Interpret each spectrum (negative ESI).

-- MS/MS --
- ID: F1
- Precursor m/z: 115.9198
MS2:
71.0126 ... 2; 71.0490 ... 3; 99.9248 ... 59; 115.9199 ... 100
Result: Reads as inorganic or metal-containing ion. Estimated probability 0.80. Retention 597 s. Collision energy 30.

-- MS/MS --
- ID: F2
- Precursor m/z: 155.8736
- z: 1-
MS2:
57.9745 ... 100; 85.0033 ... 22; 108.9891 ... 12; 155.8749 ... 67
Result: Reads as inorganic or metal-containing ion. This scan alone may not settle the call. Estimated probability 0.78. Retention 597 s. Collision energy 30.

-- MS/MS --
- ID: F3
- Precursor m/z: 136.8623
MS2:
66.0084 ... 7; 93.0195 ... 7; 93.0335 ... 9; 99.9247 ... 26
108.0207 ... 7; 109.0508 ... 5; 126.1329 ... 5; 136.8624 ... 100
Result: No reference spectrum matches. No formula scored well. The spectrum may be mixed. Retention 597 s. Collision energy 30.

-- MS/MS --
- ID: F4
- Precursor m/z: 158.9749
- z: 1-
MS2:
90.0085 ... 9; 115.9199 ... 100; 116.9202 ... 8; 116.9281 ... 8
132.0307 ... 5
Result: Reads as inorganic or metal-containing ion. Estimated probability 0.80. Retention 597 s. Collision energy 30.

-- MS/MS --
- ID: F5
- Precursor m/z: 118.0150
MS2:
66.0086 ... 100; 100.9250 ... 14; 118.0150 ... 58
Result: Composition C3H4NO4-; not identified further. This scan alone may not settle the call. Retention 598 s. Collision energy 30.

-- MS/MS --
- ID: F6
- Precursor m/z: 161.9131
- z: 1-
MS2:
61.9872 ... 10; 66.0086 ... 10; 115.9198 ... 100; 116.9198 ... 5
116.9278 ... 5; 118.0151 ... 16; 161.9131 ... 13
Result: Reads as inorganic or metal-containing ion. Estimated probability 0.80. Retention 598 s. Collision energy 30.

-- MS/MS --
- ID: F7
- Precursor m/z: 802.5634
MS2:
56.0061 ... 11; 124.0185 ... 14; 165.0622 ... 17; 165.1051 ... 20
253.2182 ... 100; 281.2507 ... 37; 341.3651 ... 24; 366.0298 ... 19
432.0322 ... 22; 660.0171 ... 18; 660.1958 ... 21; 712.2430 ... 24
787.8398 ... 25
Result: Best ion formula, uncertain: C43H81NO10P-. This scan alone may not settle the call. Retention 599 s. Collision energy 30.

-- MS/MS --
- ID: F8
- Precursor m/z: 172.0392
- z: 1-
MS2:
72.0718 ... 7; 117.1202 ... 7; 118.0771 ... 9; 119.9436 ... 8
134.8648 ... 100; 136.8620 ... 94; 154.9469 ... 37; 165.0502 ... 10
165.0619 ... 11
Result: Reads as inorganic or metal-containing ion. Estimated probability 0.80. The spectrum may be mixed. Retention 600 s. Collision energy 30.

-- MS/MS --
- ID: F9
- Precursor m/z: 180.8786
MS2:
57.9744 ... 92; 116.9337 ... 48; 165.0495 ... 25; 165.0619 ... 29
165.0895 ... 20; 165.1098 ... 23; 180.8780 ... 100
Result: Reads as inorganic or metal-containing ion. Estimated probability 0.80. Retention 600 s. Collision energy 30.

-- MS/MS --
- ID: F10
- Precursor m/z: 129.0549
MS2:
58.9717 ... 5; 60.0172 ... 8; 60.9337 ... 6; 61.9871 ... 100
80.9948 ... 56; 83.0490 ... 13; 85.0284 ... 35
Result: Best ion formula, uncertain: C6H9O3-. Much of the strong signal is not assigned to this ion. The spectrum may be mixed. Retention 600 s. Collision energy 30.

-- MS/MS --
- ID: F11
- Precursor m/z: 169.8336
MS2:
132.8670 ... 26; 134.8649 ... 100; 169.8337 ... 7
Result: Reads as inorganic or metal-containing ion. Estimated probability 0.65. Retention 601 s. Collision energy 30.

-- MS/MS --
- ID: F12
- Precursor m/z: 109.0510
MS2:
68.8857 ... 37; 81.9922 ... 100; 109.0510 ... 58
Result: Best ion formula, uncertain: C3H9O4-. This scan alone may not settle the call. The spectrum may be mixed. Retention 601 s. Collision energy 30.

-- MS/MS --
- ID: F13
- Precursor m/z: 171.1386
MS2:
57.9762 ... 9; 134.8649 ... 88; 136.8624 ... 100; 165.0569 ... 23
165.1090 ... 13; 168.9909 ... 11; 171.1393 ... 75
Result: Best ion formula, uncertain: C10H19O2-. This scan alone may not settle the call. Much of the strong signal is not assigned to this ion. The spectrum may be mixed. Retention 602 s. Collision energy 30.

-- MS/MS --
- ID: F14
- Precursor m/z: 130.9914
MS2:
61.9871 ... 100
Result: Reads as inorganic or metal-containing ion. This scan alone may not settle the call. Estimated probability 0.74. Retention 602 s. Collision energy 30.

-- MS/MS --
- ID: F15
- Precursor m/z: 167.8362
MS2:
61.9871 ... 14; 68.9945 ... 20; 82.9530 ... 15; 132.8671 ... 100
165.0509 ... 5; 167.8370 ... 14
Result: Reads as inorganic or metal-containing ion. Estimated probability 0.80. Retention 602 s. Collision energy 30.

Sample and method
Organism or sample type: Homo sapiens
MS platform: Thermo Q Exactive Orbitrap
Strain: T24 bladder cancer cell line
Method: negative mode, reversed phase
Time: 24 h
Material: cultured cells
Run details: sample source: T24 cells; treatment: Hypoxia plus glucose restriction
Project: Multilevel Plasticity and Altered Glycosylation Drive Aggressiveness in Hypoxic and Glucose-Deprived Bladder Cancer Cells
